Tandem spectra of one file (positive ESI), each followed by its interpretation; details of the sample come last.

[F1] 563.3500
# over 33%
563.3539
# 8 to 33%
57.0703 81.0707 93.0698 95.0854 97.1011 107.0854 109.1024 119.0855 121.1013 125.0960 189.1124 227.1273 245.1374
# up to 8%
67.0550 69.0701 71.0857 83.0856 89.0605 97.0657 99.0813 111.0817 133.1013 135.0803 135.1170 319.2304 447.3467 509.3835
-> C30H52NaO8+; most likely C30H52O8 as [M+Na]+. No structure assigned. Another ion of the same compound would help confirm this. Confidence 0.76. Retention 5.4 min.
Peak assignments: 57.0703 = C4H9+; 67.0550 = C5H7+; 69.0701 = C5H9+; 71.0857 = C5H11+; 81.0707 = C6H9+; 83.0856 = C6H11+; 93.0698 = C7H9+; 95.0854 = C7H11+; 97.0657 = C6H9O+; 97.1011 = C7H13+; 99.0813 = C6H11O+; 107.0854 = C8H11+; 109.1024 = C8H13+; 111.0817 = C7H11O+; 119.0855 = C9H11+; 121.1013 = C9H13+; 133.1013 = C10H13+; 135.0803 = C9H11O+; 135.1170 = C10H15+; 189.1124 = C9H17O4+; 227.1273 = C12H19O4+; 563.3539 = precursor

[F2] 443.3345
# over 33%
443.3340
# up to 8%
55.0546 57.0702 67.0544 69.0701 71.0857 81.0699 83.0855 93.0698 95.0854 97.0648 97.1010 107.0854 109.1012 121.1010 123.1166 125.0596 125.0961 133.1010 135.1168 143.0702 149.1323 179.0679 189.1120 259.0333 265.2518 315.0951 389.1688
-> C23H48NaO6+; most likely C23H48O6 as [M+Na]+. No structure assigned. Another ion of the same compound would help confirm this. Confidence 0.73. Retention 5.4 min.
Peak assignments: 55.0546 = C4H7+; 57.0702 = C4H9+; 67.0544 = C5H7+; 69.0701 = C5H9+; 71.0857 = C5H11+; 81.0699 = C6H9+; 83.0855 = C6H11+; 93.0698 = C7H9+; 95.0854 = C7H11+; 97.0648 = C6H9O+; 97.1010 = C7H13+; 107.0854 = C8H11+; 109.1012 = C8H13+; 121.1010 = C9H13+; 123.1166 = C9H15+; 125.0596 = C7H9O2+; 133.1010 = C10H13+; 135.1168 = C10H15+; 143.0702 = C7H11O3+; 149.1323 = C11H17+; 189.1120 = C9H17O4+; 265.2518 = C16H34NaO+; 443.3340 = precursor

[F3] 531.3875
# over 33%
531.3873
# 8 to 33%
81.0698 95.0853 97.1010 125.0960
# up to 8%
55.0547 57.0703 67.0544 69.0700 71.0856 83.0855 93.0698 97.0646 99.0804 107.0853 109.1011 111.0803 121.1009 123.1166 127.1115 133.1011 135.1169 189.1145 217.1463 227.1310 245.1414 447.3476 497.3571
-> Ion formula probably C27H56NaO8+. Another ion of the same compound would help confirm this. Confidence 0.69. Retention 5.4 min.
Peak assignments: 55.0547 = C4H7+; 57.0703 = C4H9+; 67.0544 = C5H7+; 69.0700 = C5H9+; 71.0856 = C5H11+; 81.0698 = C6H9+; 83.0855 = C6H11+; 93.0698 = C7H9+; 95.0853 = C7H11+; 97.0646 = C6H9O+; 97.1010 = C7H13+; 99.0804 = C6H11O+; 107.0853 = C8H11+; 109.1011 = C8H13+; 111.0803 = C7H11O+; 121.1009 = C9H13+; 123.1166 = C9H15+; 127.1115 = C8H15O+; 133.1011 = C10H13+; 135.1169 = C10H15+; 531.3873 = precursor

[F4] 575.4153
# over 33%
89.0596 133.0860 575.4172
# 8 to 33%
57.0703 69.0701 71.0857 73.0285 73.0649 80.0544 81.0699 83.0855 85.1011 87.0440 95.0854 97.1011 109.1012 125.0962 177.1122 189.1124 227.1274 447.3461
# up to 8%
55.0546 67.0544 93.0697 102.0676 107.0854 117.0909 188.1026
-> [M+Na]+ of C29H60O9; a weak lead is CCCCCCCCCCCCCOCCOCCOCCOCCOCCOCCOCCOCCO or something close to it. Another ion of the same compound would help confirm this. Confidence 0.52. Retention 5.4 min.
Peak assignments: 55.0546 = C4H7+; 57.0703 = C4H9+; 67.0544 = C5H7+; 69.0701 = C5H9+; 71.0857 = C5H11+; 73.0285 = C3H5O2+; 73.0649 = C4H9O+; 81.0699 = C6H9+; 83.0855 = C6H11+; 85.1011 = C6H13+; 87.0440 = C4H7O2+; 89.0596 = C4H9O2+; 93.0697 = C7H9+; 95.0854 = C7H11+; 97.1011 = C7H13+; 107.0854 = C8H11+; 109.1012 = C8H13+; 117.0909 = C6H13O2+; 133.0860 = C6H13O3+; 177.1122 = C8H17O4+; 189.1124 = C9H17O4+; 227.1274 = C12H19O4+; 575.4172 = precursor

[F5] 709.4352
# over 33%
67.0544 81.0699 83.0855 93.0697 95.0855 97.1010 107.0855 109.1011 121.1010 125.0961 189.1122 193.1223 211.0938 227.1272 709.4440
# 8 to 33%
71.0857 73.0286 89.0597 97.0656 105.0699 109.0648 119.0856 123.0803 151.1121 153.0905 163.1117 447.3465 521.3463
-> Low-mass fragments fit 121.1010 C9H13+, 119.0856 C9H11+, 109.1011 C8H13+, 107.0855 C8H11+, 105.0699 C8H9+, 97.1010 C7H13+, 97.0656 C6H9O+, 95.0855 C7H11+, 93.0697 C7H9+, 89.0597 C4H9O2+, 83.0855 C6H11+, 81.0699 C6H9+, 73.0286 C3H5O2+, 71.0857 C5H11+, 67.0544 C5H7+. Commonly read as 89.0597 (polyethylene glycol unit), though other structures fit. No formula scored well. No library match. Retention 5.4 min.

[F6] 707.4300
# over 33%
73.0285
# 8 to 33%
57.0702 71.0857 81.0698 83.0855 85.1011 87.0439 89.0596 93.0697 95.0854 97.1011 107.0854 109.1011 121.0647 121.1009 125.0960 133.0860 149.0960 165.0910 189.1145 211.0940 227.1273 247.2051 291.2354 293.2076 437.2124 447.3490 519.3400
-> Ion formula probably C34H68KO12+. Another ion of the same compound would help confirm this. Confidence 0.50. Retention 5.5 min.
Peak assignments: 57.0702 = C4H9+; 71.0857 = C5H11+; 73.0285 = C3H5O2+; 81.0698 = C6H9+; 83.0855 = C6H11+; 85.1011 = C6H13+; 87.0439 = C4H7O2+; 89.0596 = C4H9O2+; 93.0697 = C7H9+; 95.0854 = C7H11+; 97.1011 = C7H13+; 107.0854 = C8H11+; 109.1011 = C8H13+; 121.0647 = C8H9O+; 121.1009 = C9H13+; 133.0860 = C6H13O3+; 149.0960 = C10H13O+; 165.0910 = C10H13O2+; 227.1273 = C12H19O4+; 247.2051 = C17H27O+; 437.2124 = C18H38KO9+

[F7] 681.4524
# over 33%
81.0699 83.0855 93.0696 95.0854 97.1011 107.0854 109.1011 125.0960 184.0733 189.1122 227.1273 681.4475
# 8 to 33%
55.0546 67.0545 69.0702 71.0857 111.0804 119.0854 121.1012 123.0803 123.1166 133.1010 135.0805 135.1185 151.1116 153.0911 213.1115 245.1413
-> Low-mass fragments fit 133.1010 C10H13+, 123.1166 C9H15+, 121.1012 C9H13+, 119.0854 C9H11+, 109.1011 C8H13+, 107.0854 C8H11+, 97.1011 C7H13+, 95.0854 C7H11+, 93.0696 C7H9+, 83.0855 C6H11+, 81.0699 C6H9+, 71.0857 C5H11+, 69.0702 C5H9+, 67.0545 C5H7+, 55.0546 C4H7+. Tentative formulas, best first: C45H61O5+ (96% of fragment height). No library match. Retention 5.5 min.

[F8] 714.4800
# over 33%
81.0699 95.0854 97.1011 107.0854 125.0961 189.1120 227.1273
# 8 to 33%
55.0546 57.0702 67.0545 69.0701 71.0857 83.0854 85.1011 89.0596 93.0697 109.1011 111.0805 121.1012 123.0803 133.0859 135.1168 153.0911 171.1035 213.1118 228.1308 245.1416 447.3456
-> Ion formula probably C38H68NO11+. Confidence 0.55. Retention 5.5 min.
Peak assignments: 55.0546 = C4H7+; 57.0702 = C4H9+; 67.0545 = C5H7+; 69.0701 = C5H9+; 71.0857 = C5H11+; 81.0699 = C6H9+; 83.0854 = C6H11+; 85.1011 = C6H13+; 93.0697 = C7H9+; 95.0854 = C7H11+; 97.1011 = C7H13+; 107.0854 = C8H11+; 109.1011 = C8H13+; 111.0805 = C7H11O+; 121.1012 = C9H13+; 135.1168 = C10H15+; 153.0911 = C9H13O2+; 189.1120 = C9H17O4+; 213.1118 = C11H17O4+; 227.1273 = C12H19O4+; 447.3456 = C28H47O4+

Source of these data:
Organism or sample type: Homo sapiens
MS platform: Q Exactive
Preparation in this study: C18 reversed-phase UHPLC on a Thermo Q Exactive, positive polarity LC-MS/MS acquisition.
Method: C18 RP-UHPLC, positive mode, Q Exactive
Material: feces
Title: ONR HumanStudy
Keywords: Sleep
Repository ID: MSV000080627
